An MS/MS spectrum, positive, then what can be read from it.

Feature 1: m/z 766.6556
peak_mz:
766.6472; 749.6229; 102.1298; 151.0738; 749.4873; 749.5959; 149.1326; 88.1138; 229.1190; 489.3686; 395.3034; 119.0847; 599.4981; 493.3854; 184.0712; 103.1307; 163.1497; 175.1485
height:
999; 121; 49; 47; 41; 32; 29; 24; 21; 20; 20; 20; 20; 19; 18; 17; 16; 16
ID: Low-mass fragments fit 149.1326 C11H17+, 119.0847 C9H11+. Retention 10.0 min.

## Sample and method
Sample origin: Rattus norvegicus
Treatment: 8 weeks exercise training
Method: RP LC-QTOF
Sex: Female
Material: plasma
Strain: low responder to training (LRT)
Time: 106 week of age
Dataset: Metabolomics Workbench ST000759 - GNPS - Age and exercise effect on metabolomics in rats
Keywords: Metabolomics Workbench, ST000759, MS analysis
Accession: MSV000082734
